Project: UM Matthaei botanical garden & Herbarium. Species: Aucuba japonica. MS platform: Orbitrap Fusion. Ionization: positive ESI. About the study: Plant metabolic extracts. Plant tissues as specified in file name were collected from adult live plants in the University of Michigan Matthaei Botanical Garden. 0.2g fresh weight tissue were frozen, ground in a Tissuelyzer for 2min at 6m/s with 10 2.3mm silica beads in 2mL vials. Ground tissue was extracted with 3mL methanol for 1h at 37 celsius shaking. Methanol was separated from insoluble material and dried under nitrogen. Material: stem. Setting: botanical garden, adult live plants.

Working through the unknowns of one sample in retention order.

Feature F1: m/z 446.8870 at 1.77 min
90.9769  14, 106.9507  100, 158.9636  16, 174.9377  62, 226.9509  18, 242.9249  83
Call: Reads as inorganic or metal-containing ion.

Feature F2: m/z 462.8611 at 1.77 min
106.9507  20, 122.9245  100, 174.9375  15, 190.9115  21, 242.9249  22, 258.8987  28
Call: Reads as inorganic or metal-containing ion.

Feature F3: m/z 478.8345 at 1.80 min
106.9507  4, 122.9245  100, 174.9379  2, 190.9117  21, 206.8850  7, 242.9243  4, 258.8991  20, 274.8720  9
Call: Reads as inorganic or metal-containing ion.

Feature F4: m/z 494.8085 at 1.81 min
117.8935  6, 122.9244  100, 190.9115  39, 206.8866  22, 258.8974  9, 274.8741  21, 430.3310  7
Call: Reads as inorganic or metal-containing ion.

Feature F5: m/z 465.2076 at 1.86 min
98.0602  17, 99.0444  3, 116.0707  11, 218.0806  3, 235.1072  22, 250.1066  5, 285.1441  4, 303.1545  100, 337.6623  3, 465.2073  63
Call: Tentatively COC1=C(NC(CCC(N)=O)COC2OC(CO)C(O)C(O)C2O)CC(O)(CO)CC1=O or a related isomer (C19H32N2O11, [M+H]+).
Chance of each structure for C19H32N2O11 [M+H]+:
COC1=C(NC(CCC(N)=O)COC2OC(CO)C(O)C(O)C2O)CC(O)(CO)CC1=O: 38%
COC1=C(NC(CCC(N)=O)COC2C(CO)OC(O)C(O)C2O)CC(O)(CO)CC1=O: 18%
COC1=C(NC(CO)CCC(N)=O)CC(CO)(OC2C(CO)OC(O)C(O)C2O)CC1=O: 3%
none of these: 41%
Peak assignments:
98.0602 = C5H8NO+
116.0707 = C5H10NO2+
235.1072 = C12H15N2O3+
285.1441 = C13H21N2O5+
303.1545 = C13H23N2O6+
465.2073 = C19H33N2O11+ (precursor)

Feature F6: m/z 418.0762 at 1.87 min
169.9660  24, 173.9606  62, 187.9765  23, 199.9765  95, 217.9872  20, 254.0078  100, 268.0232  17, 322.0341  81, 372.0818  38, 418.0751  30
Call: Probably not a sample metabolite as such: iron adduct ion, FeC12H26O12+.

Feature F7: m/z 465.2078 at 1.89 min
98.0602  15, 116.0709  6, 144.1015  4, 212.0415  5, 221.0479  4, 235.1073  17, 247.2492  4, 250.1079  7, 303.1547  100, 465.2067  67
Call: Tentatively COC1=C(NC(CCC(N)=O)COC2OC(CO)C(O)C(O)C2O)CC(O)(CO)CC1=O or a related isomer (C19H32N2O11, [M+H]+).
Chance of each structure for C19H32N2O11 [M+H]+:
COC1=C(NC(CCC(N)=O)COC2OC(CO)C(O)C(O)C2O)CC(O)(CO)CC1=O: 38%
COC1=C(NC(CCC(N)=O)COC2C(CO)OC(O)C(O)C2O)CC(O)(CO)CC1=O: 18%
COC1=C(NC(CO)CCC(N)=O)CC(CO)(OC2C(CO)OC(O)C(O)C2O)CC1=O: 3%
none of these: 41%
Peak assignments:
98.0602 = C5H8NO+
116.0709 = C5H10NO2+
144.1015 = C7H14NO2+
212.0415 = C5H10NO8+
235.1073 = C12H15N2O3+
250.1079 = C13H16NO4+
303.1547 = C13H23N2O6+
465.2067 = C19H33N2O11+ (precursor)

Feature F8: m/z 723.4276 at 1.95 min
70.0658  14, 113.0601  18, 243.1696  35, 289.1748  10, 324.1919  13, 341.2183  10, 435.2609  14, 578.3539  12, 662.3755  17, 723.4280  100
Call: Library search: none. No formula scored well. Fragments with one fitting formula: 113.0601 C6H9O2+, 70.0658 C4H8N+. Commonly read as 70.0658 (proline immonium), though other structures fit.

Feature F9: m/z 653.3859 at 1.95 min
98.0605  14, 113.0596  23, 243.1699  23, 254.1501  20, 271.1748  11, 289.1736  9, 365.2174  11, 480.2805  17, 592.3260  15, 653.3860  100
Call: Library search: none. No formula scored well. Fragments with one fitting formula: 98.0605 C5H8NO+.

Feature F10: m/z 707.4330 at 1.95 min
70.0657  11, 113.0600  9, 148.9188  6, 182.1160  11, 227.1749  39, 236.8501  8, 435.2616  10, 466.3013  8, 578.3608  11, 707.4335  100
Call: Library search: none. No formula scored well. Fragments with one fitting formula: 113.0600 C6H9O2+, 70.0657 C4H8N+. Commonly read as 70.0657 (proline immonium), though other structures fit.

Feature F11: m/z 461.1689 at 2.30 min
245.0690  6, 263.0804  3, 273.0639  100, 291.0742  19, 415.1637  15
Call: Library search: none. Ranked ion formulas (unconfirmed): C24H26N2NaO6+ (score 0.14, explains 100%). Mass differences fit CH2O2 to 415.1637.

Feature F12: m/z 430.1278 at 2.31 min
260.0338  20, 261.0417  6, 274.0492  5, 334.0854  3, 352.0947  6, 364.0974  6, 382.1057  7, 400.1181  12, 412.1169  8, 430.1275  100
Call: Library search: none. No formula scored well. Mass differences fit H2O to 412.1169, CH2O to 400.1181.

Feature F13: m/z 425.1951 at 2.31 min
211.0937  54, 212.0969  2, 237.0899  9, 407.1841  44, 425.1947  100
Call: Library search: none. Ranked ion formulas (unconfirmed): C17H33N2O8S+ (score 0.14, explains 86%).

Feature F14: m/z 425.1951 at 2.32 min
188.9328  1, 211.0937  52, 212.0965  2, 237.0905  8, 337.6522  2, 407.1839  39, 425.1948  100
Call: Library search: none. Ranked ion formulas (unconfirmed): C17H33N2O8S+ (score 0.17, explains 88%).

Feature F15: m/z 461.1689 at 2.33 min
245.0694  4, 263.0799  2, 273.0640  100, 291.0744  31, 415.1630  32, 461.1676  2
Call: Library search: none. Ranked ion formulas (unconfirmed): C24H26N2NaO6+ (score 0.15, explains 100%); C19H30N2O9P+ (score 0.11, explains 100%). Mass differences fit CH2O2 to 415.1630.

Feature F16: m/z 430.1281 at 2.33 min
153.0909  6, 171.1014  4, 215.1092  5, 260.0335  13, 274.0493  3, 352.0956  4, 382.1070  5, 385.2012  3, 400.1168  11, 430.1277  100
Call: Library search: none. Ranked ion formulas (unconfirmed): C17H24N3O8S+ (score 0.52, explains 85%). If right, neutral C17H23N3O8S, [M+H]+. If C17H24N3O8S+: fragments: 400.1168 C16H22N3O7S+, 382.1070 C16H20N3O6S+, 352.0956 C15H18N3O5S+, 274.0493 C9H12N3O5S+, 260.0335 C8H10N3O5S+, 171.1014 C9H15O3+, 153.0909 C9H13O2+.

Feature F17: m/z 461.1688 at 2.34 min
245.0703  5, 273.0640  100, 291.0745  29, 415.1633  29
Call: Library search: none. Ranked ion formulas (unconfirmed): C24H26N2NaO6+ (score 0.29, explains 80%). Mass differences fit CH2O2 to 415.1633.

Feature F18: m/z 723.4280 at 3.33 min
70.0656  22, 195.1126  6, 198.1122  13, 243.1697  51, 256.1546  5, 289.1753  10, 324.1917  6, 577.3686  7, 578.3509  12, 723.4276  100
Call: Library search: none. No formula scored well. Fragments with one fitting formula: 70.0656 C4H8N+. Commonly read as 70.0656 (proline immonium), though other structures fit.

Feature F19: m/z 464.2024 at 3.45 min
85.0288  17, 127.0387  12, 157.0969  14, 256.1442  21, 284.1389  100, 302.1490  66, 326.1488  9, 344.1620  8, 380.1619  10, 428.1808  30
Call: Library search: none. Ranked ion formulas (unconfirmed): C22H30N3O8+ (score 0.42, explains 78%). Mass differences fit 2 H2O to 428.1808, C6H10O5 to 302.1490, C6H12O6 to 284.1389. Fragments with one fitting formula: 85.0288 C4H5O2+.

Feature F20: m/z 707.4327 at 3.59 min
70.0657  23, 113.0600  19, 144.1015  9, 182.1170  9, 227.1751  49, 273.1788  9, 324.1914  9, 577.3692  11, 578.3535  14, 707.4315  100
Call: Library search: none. No formula scored well. Fragments with one fitting formula: 113.0600 C6H9O2+, 70.0657 C4H8N+. Commonly read as 70.0657 (proline immonium), though other structures fit.

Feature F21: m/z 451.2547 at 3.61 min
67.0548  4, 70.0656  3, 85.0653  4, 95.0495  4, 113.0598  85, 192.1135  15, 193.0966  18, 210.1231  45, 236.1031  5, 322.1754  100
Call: Ion formula probably C21H39O10+. Another ion of the same compound would help confirm this.

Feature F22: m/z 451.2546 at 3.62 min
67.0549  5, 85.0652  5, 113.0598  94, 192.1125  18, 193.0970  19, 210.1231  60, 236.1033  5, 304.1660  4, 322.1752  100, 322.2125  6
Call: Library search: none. No formula scored well. Fragments with one fitting formula: 85.0652 C5H9O+, 67.0549 C5H7+.

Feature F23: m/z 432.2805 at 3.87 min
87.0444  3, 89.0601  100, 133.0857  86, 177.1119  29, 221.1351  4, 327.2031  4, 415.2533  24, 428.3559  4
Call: [M+NH4]+ of C18H38O10, probably Nonaethylene glycol, OCCOCCOCCOCCOCCOCCOCCOCCOCCO.
Chance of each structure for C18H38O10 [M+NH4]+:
Nonaethylene glycol, OCCOCCOCCOCCOCCOCCOCCOCCOCCO: 88%
none of these: 12%
Peak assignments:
89.0601 = C4H9O2+ from *CCOCCO
133.0857 = C6H13O3+ from *CCOCCOCCO
177.1119 = C8H17O4+ from *CCOCCOCCOCCO
415.2533 = C18H39O10+ (loss of NH3)

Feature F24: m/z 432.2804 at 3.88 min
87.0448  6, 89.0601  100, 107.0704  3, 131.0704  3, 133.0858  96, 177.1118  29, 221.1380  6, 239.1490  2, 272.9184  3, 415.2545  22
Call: [M+NH4]+ of C18H38O10, probably Nonaethylene glycol, OCCOCCOCCOCCOCCOCCOCCOCCOCCO. Class: Organooxygen compounds.
Chance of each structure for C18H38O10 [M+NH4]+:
Nonaethylene glycol, OCCOCCOCCOCCOCCOCCOCCOCCOCCO: 88%
none of these: 12%
Peak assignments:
87.0448 = C4H7O2+
89.0601 = C4H9O2+ from *CCOCCO
133.0858 = C6H13O3+ from *CCOCCOCCO
177.1118 = C8H17O4+ from *CCOCCOCCOCCO
221.1380 = C10H21O5+ from *CCOCCOCCOCCOCCO
415.2545 = C18H39O10+ (loss of NH3)

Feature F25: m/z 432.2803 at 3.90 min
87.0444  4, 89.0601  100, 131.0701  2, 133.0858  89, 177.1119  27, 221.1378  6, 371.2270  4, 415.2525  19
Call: [M+NH4]+ of C18H38O10, probably Nonaethylene glycol, OCCOCCOCCOCCOCCOCCOCCOCCOCCO.
Chance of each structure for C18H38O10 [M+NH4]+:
Nonaethylene glycol, OCCOCCOCCOCCOCCOCCOCCOCCOCCO: 88%
none of these: 12%
Peak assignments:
87.0444 = C4H7O2+
89.0601 = C4H9O2+ from *CCOCCO
133.0858 = C6H13O3+ from *CCOCCOCCO
177.1119 = C8H17O4+ from *CCOCCOCCOCCO

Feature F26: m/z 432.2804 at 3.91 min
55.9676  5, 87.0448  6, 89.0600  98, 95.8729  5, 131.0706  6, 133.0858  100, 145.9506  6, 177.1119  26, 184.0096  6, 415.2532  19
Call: [M+NH4]+ of C18H38O10, probably Nonaethylene glycol, OCCOCCOCCOCCOCCOCCOCCOCCOCCO.
Chance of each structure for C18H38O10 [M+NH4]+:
Nonaethylene glycol, OCCOCCOCCOCCOCCOCCOCCOCCOCCO: 87%
none of these: 13%
Peak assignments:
87.0448 = C4H7O2+
89.0600 = C4H9O2+ from *CCOCCO
131.0706 = C6H11O3+
133.0858 = C6H13O3+ from *CCOCCOCCO
177.1119 = C8H17O4+ from *CCOCCOCCOCCO
184.0096 = C3H6NO8+
415.2532 = C18H39O10+ (loss of NH3)

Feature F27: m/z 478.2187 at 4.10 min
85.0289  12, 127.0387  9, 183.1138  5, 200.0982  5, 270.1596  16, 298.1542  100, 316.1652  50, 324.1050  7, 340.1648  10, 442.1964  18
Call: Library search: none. No formula scored well. Mass differences fit C6H10O5 to 316.1652. Fragments with one fitting formula: 85.0289 C4H5O2+.

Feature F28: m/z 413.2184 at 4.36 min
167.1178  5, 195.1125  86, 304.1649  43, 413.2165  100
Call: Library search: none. Ranked ion formulas (unconfirmed): C22H29N4O4+ (score 0.50, explains 90%). If right, neutral C22H28N4O4, [M+H]+. If C22H29N4O4+: fragments: 304.1649 C16H22N3O3+, 195.1125 C10H15N2O2+, 167.1178 C9H15N2O+.

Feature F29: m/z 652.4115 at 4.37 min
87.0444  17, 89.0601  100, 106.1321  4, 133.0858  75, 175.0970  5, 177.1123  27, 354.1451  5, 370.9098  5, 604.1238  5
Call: [M+NH4]+ of C28H58O15, probably HO-PEG14-OH, OCCOCCOCCOCCOCCOCCOCCOCCOCCOCCOCCOCCOCCOCCO. Class: Organooxygen compounds.
Chance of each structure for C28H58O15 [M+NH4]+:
HO-PEG14-OH, OCCOCCOCCOCCOCCOCCOCCOCCOCCOCCOCCOCCOCCOCCO: 85%
none of these: 15%
Peak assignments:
87.0444 = C4H7O2+
89.0601 = C4H9O2+ from *CCOCCO
133.0858 = C6H13O3+ from *CCOCCOCCO
175.0970 = C8H15O4+
177.1123 = C8H17O4+ from *CCOCCOCCOCCO

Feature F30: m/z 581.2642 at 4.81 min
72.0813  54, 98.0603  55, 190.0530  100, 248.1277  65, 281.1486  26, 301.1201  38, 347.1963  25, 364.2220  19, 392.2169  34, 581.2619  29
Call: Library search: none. No formula scored well. Fragments with one fitting formula: 98.0603 C5H8NO+, 72.0813 C4H10N+.

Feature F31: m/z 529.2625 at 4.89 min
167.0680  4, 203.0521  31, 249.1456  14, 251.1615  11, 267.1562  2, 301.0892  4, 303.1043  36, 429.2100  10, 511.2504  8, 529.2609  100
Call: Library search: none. Ranked ion formulas (unconfirmed): C28H35F2N4O4+ (score 0.18, explains 82%).

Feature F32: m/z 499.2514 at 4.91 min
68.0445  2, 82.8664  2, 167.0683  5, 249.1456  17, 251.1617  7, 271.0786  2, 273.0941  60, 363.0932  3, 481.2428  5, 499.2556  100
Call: Ion C23H40NaO10+, likely [M+Na]+ of C23H40O10; structure open.
Peak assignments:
167.0683 = C7H12NaO3+
249.1456 = C13H22NaO3+
251.1617 = C13H24NaO3+
273.0941 = C10H18NaO7+
481.2428 = C23H38NaO9+ (loss of H2O)
499.2556 = C23H40NaO10+ (precursor)

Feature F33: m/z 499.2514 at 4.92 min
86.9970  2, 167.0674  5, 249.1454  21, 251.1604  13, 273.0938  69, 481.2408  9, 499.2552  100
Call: Ion C23H40NaO10+, likely [M+Na]+ of C23H40O10; structure open. This scan alone may not settle the call.
Peak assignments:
167.0674 = C7H12NaO3+
273.0938 = C10H18NaO7+
481.2408 = C23H38NaO9+ (loss of H2O)
499.2552 = C23H40NaO10+ (precursor)

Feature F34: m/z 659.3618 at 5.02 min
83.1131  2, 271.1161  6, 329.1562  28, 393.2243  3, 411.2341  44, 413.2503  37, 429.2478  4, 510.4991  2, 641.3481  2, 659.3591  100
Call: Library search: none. No formula scored well.
